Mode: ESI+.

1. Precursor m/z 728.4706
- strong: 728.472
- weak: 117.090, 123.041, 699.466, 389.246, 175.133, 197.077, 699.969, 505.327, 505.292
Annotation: No formula scored well. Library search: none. Elutes at 8.7 min.

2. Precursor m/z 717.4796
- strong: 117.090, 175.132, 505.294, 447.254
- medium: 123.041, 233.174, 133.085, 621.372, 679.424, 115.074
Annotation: No formula scored well. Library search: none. Elutes at 8.7 min.

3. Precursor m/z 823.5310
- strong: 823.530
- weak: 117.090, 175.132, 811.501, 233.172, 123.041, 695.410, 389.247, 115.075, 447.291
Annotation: No formula scored well. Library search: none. Elutes at 8.8 min.

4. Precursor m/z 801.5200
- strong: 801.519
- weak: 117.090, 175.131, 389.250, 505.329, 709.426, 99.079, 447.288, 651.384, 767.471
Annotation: No formula scored well. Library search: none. Elutes at 8.8 min.

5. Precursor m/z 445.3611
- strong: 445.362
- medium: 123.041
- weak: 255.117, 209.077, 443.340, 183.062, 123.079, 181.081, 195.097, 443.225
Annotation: No formula scored well. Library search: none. Elutes at 8.8 min.

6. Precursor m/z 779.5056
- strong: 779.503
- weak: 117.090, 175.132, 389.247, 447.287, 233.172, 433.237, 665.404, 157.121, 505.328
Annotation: No formula scored well. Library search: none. Elutes at 8.8 min.

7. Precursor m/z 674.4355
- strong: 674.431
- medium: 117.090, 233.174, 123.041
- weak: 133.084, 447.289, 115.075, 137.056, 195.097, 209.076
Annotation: No formula scored well. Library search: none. Elutes at 8.8 min.

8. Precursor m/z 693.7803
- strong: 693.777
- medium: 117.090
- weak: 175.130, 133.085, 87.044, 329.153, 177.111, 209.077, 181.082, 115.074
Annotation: By mass alone: 87.044 C4H7O2+. No formula scored well. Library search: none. Elutes at 8.9 min.

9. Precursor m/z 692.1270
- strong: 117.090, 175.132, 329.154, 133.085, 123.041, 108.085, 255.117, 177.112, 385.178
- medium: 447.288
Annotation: No formula scored well. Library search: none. Elutes at 8.9 min.

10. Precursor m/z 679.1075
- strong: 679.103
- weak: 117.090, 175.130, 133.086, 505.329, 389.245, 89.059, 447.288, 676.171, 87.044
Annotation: By mass alone: 89.059 C4H9O2+, 87.044 C4H7O2+. Possible markers: 89.059 (polyethylene glycol unit). No formula scored well. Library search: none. Elutes at 9.0 min.

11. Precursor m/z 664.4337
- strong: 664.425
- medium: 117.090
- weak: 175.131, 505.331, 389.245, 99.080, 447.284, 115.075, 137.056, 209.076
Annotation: No formula scored well. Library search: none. Elutes at 9.0 min.

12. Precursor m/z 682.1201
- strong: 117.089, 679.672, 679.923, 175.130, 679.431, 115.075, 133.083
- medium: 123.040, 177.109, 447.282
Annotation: No formula scored well. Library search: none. Elutes at 9.2 min.

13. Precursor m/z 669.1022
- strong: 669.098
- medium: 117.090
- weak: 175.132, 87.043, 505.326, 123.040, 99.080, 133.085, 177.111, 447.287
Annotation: By mass alone: 87.043 C4H7O2+. No formula scored well. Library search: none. Elutes at 9.2 min.

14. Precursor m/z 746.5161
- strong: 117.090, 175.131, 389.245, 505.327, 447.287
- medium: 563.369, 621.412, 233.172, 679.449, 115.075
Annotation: No formula scored well. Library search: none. Elutes at 9.2 min.

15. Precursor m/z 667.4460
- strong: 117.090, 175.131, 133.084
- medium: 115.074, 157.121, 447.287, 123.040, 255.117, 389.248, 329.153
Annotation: No formula scored well. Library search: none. Elutes at 9.2 min.

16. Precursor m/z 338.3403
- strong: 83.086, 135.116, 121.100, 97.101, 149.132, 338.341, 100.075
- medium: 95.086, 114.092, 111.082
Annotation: Best ion formula, uncertain: C22H44NO+. Elutes at 9.2 min.
Peak assignments: 338.341 C22H44NO+ precursor | 149.132 C11H17+ | 121.100 C9H13+ | 114.092 C6H12NO+ | 111.082 C7H11O+ | 100.075 C5H10NO+ | 97.101 C7H13+ | 95.086 C7H11+ | 83.086 C6H11+

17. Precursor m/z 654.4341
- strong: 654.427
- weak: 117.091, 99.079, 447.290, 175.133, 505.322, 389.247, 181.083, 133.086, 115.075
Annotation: No formula scored well. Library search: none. Elutes at 9.2 min.

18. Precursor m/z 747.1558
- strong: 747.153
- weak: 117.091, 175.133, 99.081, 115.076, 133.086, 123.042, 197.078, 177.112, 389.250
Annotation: No formula scored well. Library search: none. Elutes at 9.2 min.

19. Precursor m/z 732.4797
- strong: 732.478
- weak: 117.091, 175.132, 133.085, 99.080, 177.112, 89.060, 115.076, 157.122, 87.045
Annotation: By mass alone: 89.060 C4H9O2+, 87.045 C4H7O2+. Possible markers: 89.060 (polyethylene glycol unit). No formula scored well. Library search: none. Elutes at 9.3 min.

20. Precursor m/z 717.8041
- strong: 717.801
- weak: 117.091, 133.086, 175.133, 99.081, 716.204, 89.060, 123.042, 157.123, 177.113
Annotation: By mass alone: 89.060 C4H9O2+. Possible markers: 89.060 (polyethylene glycol unit). No formula scored well. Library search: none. Elutes at 9.3 min.

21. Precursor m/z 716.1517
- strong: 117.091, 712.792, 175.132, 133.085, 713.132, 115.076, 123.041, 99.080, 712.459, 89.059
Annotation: By mass alone: 89.059 C4H9O2+. Possible markers: 89.059 (polyethylene glycol unit). No formula scored well. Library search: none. Elutes at 9.3 min.

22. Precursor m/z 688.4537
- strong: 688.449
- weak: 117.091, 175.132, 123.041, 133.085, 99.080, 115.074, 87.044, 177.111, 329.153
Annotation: By mass alone: 87.044 C4H7O2+. No formula scored well. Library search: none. Elutes at 9.3 min.

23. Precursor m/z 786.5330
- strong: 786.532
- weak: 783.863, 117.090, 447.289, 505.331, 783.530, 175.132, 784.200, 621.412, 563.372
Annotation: No formula scored well. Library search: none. Elutes at 9.4 min.

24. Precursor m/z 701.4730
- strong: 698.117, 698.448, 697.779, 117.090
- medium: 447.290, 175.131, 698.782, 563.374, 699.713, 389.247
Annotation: No formula scored well. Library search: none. Elutes at 9.4 min.

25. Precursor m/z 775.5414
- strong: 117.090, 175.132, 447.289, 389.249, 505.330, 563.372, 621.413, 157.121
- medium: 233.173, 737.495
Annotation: No formula scored well. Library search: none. Elutes at 9.4 min.

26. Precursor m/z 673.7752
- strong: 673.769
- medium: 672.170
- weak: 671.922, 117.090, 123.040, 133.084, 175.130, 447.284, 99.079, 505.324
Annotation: No formula scored well. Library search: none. Elutes at 9.4 min.

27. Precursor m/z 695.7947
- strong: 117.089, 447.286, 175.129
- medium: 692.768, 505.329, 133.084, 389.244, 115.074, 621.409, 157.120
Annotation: No formula scored well. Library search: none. Elutes at 9.4 min.

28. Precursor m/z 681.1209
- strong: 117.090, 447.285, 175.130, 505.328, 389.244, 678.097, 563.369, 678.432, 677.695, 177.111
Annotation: No formula scored well. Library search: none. Elutes at 9.4 min.

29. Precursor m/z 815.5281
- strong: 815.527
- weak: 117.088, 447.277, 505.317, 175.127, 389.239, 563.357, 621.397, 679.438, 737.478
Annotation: Neutral losses: C6H6 to 737.478. No formula scored well. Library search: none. Elutes at 9.5 min.

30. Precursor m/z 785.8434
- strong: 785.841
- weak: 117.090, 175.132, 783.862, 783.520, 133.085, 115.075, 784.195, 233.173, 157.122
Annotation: No formula scored well. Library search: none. Elutes at 9.6 min.

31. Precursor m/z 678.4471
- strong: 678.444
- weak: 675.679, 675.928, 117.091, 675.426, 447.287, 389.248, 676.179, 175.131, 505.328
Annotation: No formula scored well. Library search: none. Elutes at 9.6 min.

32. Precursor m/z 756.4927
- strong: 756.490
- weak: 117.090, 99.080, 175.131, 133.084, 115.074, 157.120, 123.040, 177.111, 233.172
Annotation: No formula scored well. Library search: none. Elutes at 9.6 min.

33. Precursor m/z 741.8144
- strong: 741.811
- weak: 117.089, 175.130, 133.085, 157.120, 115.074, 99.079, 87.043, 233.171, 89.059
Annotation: By mass alone: 89.059 C4H9O2+, 87.043 C4H7O2+. Possible markers: 89.059 (polyethylene glycol unit). No formula scored well. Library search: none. Elutes at 9.7 min.

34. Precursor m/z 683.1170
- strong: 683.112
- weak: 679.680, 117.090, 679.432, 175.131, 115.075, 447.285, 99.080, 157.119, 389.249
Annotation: No formula scored well. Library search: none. Elutes at 9.8 min.

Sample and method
Sample origin: Mus musculus
Mass spectrometer: maXis
Preparation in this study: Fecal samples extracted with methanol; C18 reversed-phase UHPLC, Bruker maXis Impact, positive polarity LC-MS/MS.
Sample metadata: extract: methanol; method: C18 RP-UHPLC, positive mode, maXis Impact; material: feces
Data set: SEED Mouse Fecal
Repository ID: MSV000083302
